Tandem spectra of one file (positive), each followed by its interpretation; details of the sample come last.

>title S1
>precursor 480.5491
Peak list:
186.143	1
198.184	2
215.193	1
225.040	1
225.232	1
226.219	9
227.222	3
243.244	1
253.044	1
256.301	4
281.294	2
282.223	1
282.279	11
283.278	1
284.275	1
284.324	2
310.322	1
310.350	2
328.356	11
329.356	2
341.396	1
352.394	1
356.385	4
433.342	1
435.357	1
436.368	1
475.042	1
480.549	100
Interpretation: Fragments: 352.394 C24H50N+, 310.350 C21H44N+, 256.301 C17H38N+. Ion formula probably C33H70N+. Eluted at 9.1 min.

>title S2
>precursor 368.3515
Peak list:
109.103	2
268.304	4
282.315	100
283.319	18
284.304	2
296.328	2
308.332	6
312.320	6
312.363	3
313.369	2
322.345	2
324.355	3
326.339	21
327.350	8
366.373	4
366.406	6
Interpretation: Ion formula C23H46NO2+; adduct and structure open. This scan alone may not settle the call. Estimated probability 0.95. Eluted at 9.0 min.

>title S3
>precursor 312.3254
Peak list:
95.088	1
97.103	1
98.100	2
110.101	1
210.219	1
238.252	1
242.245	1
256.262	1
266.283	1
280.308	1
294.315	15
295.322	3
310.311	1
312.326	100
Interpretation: Precursor loses H2O to 294.315. Fragment formulas: 294.315 C20H40N+, 238.252 C16H32N+, 97.103 C7H13+. Ion C20H42NO+, likely [M+H]+ of C20H41NO; structure open. Estimated probability 0.88. Eluted at 8.9 min.

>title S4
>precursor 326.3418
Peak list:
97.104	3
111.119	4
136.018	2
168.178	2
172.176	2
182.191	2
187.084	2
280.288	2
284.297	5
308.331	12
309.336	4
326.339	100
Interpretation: Precursor loses H2O to 308.331, C3H6 to 284.297. Eluted at 9.1 min.

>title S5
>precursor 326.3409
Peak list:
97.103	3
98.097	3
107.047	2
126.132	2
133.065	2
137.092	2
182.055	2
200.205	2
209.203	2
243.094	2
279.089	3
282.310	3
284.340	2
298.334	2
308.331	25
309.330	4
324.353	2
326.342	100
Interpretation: Precursor loses H2O to 308.331. Peaks explained: 308.331 C21H42N+, 98.097 C6H12N+, 97.103 C7H13+. Ion formula probably C21H44NO+. Estimated probability 0.75. Eluted at 9.2 min.

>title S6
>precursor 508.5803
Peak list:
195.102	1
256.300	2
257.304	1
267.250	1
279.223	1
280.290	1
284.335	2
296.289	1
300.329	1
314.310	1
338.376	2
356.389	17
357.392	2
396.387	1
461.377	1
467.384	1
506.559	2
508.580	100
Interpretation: Ion formula probably C35H74N+. This scan alone may not settle the call. Eluted at 9.2 min.

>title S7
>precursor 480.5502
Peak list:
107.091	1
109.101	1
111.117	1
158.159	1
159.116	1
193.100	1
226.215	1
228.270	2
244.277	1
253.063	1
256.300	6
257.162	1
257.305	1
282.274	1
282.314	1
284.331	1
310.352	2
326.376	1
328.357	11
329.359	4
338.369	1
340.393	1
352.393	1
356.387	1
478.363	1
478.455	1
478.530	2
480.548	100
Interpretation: Fragments with one fitting formula: 111.117 C8H15+, 109.101 C8H13+. Eluted at 9.0 min.

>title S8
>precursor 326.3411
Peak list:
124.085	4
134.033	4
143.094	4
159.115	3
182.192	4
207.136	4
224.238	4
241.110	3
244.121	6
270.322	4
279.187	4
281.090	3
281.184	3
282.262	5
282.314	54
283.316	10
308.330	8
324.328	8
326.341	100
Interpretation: Main product ions: 308.330 C21H42N+, 224.238 C15H30N+. Ion formula probably C21H44NO+. Eluted at 9.1 min.

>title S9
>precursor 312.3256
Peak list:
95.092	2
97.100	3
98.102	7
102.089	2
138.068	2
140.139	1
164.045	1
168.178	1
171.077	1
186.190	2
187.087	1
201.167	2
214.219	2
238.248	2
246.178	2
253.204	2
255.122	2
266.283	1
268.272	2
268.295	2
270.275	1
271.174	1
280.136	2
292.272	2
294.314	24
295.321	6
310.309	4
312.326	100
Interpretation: Ion formula C20H42NO+; adduct and structure open. Eluted at 9.0 min.

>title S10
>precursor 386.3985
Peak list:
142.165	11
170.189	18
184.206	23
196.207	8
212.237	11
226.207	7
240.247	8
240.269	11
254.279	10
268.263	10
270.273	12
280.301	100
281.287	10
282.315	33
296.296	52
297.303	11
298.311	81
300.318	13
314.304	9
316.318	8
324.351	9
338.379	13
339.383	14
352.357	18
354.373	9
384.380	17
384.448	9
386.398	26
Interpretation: Ion formula probably C24H52NO2+. Eluted at 9.0 min.

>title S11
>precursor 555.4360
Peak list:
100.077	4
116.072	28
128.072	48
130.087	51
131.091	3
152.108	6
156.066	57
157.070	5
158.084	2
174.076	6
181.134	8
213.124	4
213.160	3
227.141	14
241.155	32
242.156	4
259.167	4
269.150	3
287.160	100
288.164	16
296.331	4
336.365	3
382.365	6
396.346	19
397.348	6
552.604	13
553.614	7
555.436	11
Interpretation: Fragments with one fitting formula: 152.108 C9H14NO+, 130.087 C6H12NO2+, 128.072 C6H10NO2+, 116.072 C5H10NO2+. Ranked ion formulas (unconfirmed): C31H59N2O6+ (score 0.33, explains 79%). Eluted at 8.8 min.

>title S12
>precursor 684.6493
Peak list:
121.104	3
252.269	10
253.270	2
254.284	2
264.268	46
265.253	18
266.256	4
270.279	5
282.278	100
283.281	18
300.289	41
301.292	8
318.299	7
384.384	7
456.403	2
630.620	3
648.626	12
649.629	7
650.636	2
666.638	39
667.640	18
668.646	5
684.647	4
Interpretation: Peaks explained: 300.289 C18H38NO2+, 282.278 C18H36NO+, 264.268 C18H34N+. Tentatively the lipid Cer 42:0;O4 (C42H85NO5, [M+H]+). Estimated probability 0.53. Eluted at 9.1 min.

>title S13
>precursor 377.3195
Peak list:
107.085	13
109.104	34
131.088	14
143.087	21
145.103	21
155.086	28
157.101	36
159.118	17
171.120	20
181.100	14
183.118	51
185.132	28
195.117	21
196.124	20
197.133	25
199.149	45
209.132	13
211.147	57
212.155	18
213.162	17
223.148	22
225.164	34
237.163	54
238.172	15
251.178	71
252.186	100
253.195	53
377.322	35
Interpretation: Ion formula probably C28H41+. Eluted at 8.9 min.

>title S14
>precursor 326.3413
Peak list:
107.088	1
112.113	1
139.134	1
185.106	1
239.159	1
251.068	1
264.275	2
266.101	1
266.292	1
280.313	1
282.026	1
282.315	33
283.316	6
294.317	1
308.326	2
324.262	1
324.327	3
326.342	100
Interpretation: Ion formula probably C21H44NO+. This scan alone may not settle the call. Estimated probability 0.83. Eluted at 9.1 min.

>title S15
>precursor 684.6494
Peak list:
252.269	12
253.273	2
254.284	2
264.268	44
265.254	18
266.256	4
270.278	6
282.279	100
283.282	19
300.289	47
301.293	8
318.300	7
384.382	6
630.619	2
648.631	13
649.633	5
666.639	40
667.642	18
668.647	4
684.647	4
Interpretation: Precursor loses H2O to 666.639, 2 H2O to 648.631. Fragments: 666.639 C42H84NO4+, 300.289 C18H38NO2+, 282.279 C18H36NO+, 264.268 C18H34N+. Tentatively the lipid Cer 42:0;O4 (C42H85NO5, [M+H]+). Estimated probability 0.53. Eluted at 9.2 min.

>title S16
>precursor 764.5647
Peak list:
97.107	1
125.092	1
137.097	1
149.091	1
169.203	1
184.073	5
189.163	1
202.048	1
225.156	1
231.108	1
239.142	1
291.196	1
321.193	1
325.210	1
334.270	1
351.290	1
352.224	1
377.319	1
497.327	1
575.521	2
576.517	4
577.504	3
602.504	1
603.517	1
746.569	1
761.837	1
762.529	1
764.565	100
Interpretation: Fragments with one fitting formula: 137.097 C9H13O+. Eluted at 9.0 min.

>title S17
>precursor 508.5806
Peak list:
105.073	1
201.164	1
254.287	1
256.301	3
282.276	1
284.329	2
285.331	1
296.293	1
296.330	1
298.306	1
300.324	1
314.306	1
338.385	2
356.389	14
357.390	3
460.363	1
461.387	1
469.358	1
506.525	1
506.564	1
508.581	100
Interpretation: Ion formula probably C35H74N+. This scan alone may not settle the call. Eluted at 9.2 min.

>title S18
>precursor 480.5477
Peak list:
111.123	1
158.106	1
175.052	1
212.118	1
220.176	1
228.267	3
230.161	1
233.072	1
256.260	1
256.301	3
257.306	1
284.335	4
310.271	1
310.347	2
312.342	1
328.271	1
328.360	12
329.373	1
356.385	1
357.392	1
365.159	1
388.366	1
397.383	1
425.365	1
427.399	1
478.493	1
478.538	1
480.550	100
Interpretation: Ion formula probably C33H70N+. This scan alone may not settle the call. Eluted at 9.0 min.

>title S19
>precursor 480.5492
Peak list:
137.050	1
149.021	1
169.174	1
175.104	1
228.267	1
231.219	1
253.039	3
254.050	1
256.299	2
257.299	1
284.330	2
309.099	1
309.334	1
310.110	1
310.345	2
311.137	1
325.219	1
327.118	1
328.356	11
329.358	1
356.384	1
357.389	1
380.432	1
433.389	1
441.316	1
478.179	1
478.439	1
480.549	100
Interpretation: Ion formula probably C33H70N+. Eluted at 8.8 min.

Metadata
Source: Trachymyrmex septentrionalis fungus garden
MS platform: maXis
This injection: extract: dichloromethane:methanol 2:1; material: fungus garden; method: C18 reversed phase, ESI positive, maXis Q-TOF
Title: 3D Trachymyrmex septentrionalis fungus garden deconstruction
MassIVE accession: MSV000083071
